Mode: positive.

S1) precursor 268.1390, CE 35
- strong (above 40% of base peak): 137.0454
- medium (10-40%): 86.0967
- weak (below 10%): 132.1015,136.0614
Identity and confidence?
Ion C11H18N5O3+, likely [M+H]+ of C11H17N5O3; structure open. Class: Carboxylic acids and derivatives. tR 4.3 min.
Fragment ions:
- 86.0967: C5H12N+
- 132.1015: C6H14NO2+
- 137.0454: C5H5N4O+

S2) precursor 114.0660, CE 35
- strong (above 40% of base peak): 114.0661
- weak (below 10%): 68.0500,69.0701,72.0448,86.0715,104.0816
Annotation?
Likely Creatinine, CN1CC(=O)NC1=N (C4H7N3O, [M+H]+). tR 4.4 min.
Fragment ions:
- 72.0448: C3H6NO+
- 86.0715: C3H8N3+
- 114.0661: precursor
Candidates, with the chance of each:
- Creatinine, CN1CC(=O)NC1=N as [M+H]+ 0.71
- Creatine, CN(CC(=O)O)C(=N)N as [M+H-H2O]+ 0.05
- none of these 0.24

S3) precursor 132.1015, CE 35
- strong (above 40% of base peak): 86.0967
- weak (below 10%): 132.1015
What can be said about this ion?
Ion C6H14NO2+, likely [M+H]+ of C6H13NO2; structure open. Class: Carboxylic acids and derivatives. tR 4.2 min.
Fragment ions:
- 86.0967: C5H12N+
- 132.1015: precursor
Candidates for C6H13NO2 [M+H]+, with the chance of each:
- Isoleucine, CCC(C)C(N)C(=O)O 0.27
- Leucine, CC(C)CC(N)C(=O)O 0.06
- none of these 0.67

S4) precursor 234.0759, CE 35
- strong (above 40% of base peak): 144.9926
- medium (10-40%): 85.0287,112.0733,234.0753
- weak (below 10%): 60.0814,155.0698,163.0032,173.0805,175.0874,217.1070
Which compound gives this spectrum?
Tentatively C[N+](C)(CCO)CCCS(=O)(=O)[O-] (C7H17NO4S, [M+Na]+). Class: Organic sulfonic acids and derivatives. tR 3.8 min.
Fragment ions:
- 85.0287: C4H5O2+
- 112.0733: C4H11NNaO+
- 144.9926: C3H6NaO3S+
- 234.0753: precursor
Candidates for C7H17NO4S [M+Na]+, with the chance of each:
- C[N+](C)(CCO)CCCS(=O)(=O)[O-] 0.57
- none of these 0.43

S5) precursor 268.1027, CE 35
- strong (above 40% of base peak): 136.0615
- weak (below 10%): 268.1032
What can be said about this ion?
[M+H]+ of C10H13N5O4; probably Adenosine, Nc1ncnc2c1ncn2C1OC(CO)C(O)C1O or a near isomer. Class: Purine nucleosides. tR 4.0 min.
Fragment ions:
- 136.0615: C5H6N5+
- 268.1032: precursor
Candidates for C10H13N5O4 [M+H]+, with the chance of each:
- Adenosine, Nc1ncnc2c1ncn2C1OC(CO)C(O)C1O 0.48
- none of these 0.52

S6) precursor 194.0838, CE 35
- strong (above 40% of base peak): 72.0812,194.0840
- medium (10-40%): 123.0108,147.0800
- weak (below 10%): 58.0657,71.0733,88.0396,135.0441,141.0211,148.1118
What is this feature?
Tentative composition C7H16NO3S+. tR 4.0 min.
Fragment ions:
- 72.0812: C4H10N+
- 88.0396: C3H6NO2+
- 123.0108: C3H7O3S+
- 194.0840: precursor

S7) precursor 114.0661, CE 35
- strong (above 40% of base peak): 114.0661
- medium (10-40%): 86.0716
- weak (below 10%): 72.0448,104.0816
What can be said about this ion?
Likely Creatinine, CN1CC(=O)NC1=N (C4H7N3O, [M+H]+). tR 4.0 min.
Fragment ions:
- 72.0448: C3H6NO+
- 86.0716: C3H8N3+
- 114.0661: precursor
Candidates, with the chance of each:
- Creatinine, CN1CC(=O)NC1=N as [M+H]+ 0.71
- Creatine, CN(CC(=O)O)C(=N)N as [M+H-H2O]+ 0.05
- none of these 0.24

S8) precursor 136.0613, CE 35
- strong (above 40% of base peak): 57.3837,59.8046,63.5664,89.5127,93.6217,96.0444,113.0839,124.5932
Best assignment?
Tentative composition C5H6N5+. A better scan would help confirm this. Much of the strong signal is not assigned to this ion. tR 3.8 min.

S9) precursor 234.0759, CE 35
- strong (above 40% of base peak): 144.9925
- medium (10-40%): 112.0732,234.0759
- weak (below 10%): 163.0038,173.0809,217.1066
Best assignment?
Tentatively C[N+](C)(CCO)CCCS(=O)(=O)[O-] (C7H17NO4S, [M+Na]+). Class: Organic sulfonic acids and derivatives. tR 4.3 min.
Fragment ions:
- 112.0732: C4H11NNaO+
- 144.9925: C3H6NaO3S+
- 163.0038: C3H8NaO4S+
- 234.0759: precursor
Candidates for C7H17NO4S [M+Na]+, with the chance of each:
- C[N+](C)(CCO)CCCS(=O)(=O)[O-] 0.58
- none of these 0.42

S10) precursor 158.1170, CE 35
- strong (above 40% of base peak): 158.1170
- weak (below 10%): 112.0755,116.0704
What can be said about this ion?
Ion C8H16NO2+, likely [M+H]+ of C8H15NO2; structure open. tR 4.1 min.
Fragment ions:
- 112.0755: C6H10NO+
- 116.0704: C5H10NO2+
- 158.1170: precursor

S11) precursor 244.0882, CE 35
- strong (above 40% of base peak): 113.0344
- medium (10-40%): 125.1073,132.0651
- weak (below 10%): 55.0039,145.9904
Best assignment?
Small ions: 132.0651 C5H10NO3+, 125.1073 C7H13N2+. tR 4.5 min.

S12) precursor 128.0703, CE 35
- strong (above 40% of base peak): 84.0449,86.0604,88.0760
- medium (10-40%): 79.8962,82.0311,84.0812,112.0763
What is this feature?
Tentative composition C6H10NO2+. tR 4.1 min.
Fragment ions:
- 84.0449: C4H6NO+
- 84.0812: C5H10N+
- 86.0604: C4H8NO+

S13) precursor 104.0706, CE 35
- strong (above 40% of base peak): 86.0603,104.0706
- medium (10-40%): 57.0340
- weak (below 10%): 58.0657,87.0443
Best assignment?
[M+H]+ of C4H9NO2; a weak lead is 3-aminoisobutanoic acid, CC(CN)C(=O)O or something close to it. tR 4.4 min.
Fragment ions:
- 57.0340: C3H5O+
- 58.0657: C3H8N+
- 86.0603: C4H8NO+
- 104.0706: precursor
Candidates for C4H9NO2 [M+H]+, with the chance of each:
- 3-aminoisobutanoic acid, CC(CN)C(=O)O 0.40
- none of these 0.60

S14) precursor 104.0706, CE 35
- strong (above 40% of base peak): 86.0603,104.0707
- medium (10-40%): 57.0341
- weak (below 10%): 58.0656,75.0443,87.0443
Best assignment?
[M+H]+ of C4H9NO2; a weak lead is 3-aminoisobutanoic acid, CC(CN)C(=O)O or something close to it. tR 4.1 min.
Fragment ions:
- 57.0341: C3H5O+
- 58.0656: C3H8N+
- 86.0603: C4H8NO+
- 104.0707: precursor
Candidates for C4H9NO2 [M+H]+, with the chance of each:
- 3-aminoisobutanoic acid, CC(CN)C(=O)O 0.40
- none of these 0.60

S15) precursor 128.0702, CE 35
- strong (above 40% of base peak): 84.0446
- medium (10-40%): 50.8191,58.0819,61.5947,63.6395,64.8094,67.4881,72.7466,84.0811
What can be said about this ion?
Ion C6H10NO2+, likely [M+H]+ of C6H9NO2; structure open. Much of the strong signal is not assigned to this ion. tR 3.7 min.

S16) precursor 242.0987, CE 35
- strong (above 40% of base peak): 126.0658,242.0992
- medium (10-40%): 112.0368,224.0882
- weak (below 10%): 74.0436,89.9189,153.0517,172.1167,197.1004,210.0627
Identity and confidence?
Tentatively pantothenic acid, CC(C)(CO)C(O)C(=O)NCCC(=O)O (C9H17NO5, [M+Na]+). Class: Organooxygen compounds. tR 3.8 min.
Fragment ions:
- 112.0368: C3H7NNaO2+
- 153.0517: C6H10NaO3+
- 224.0882: C9H15NNaO4+
- 242.0992: precursor
Candidates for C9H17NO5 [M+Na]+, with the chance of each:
- pantothenic acid, CC(C)(CO)C(O)C(=O)NCCC(=O)O 0.68
- CC(C)(CO)C(O)C(=O)OCCC(N)=O 0.05
- 3-[(2,4-dihydroxy-4-methylpentanoyl)amino]propanoic acid, CC(C)(O)CC(O)C(=O)NCCC(=O)O 0.04
- none of these 0.23

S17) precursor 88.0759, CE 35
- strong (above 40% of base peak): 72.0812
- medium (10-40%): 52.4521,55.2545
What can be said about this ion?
The ion is C4H10NO+. A better scan would help confirm this. tR 3.9 min.

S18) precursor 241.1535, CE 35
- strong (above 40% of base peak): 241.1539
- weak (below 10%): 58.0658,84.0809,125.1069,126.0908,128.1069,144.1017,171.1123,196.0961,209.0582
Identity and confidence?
Tentative composition C12H21N2O3+. tR 3.9 min.
Fragment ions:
- 58.0658: C3H8N+
- 84.0809: C5H10N+
- 125.1069: C7H13N2+
- 126.0908: C7H12NO+
- 128.1069: C7H14NO+
- 144.1017: C7H14NO2+
- 171.1123: C8H15N2O2+
- 196.0961: C10H14NO3+
- 241.1539: precursor

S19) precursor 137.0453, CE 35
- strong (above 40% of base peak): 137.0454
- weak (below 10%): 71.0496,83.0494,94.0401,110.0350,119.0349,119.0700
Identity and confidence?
The ion is C5H5N4O+. tR 4.2 min.

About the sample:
Organism or sample type: Mus musculus
Mass spectrometer: Thermo Q Exactive Orbitrap
Preparation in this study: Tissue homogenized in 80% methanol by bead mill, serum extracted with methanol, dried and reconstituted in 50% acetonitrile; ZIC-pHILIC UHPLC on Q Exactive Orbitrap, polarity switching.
Health: normal pregnancy (euglycemic)
Genotype: wild type dam
Material: fetal brain
Time: embryonic day 18
Treatment: 13C-glucose infusion of dam for 3 hours
Title: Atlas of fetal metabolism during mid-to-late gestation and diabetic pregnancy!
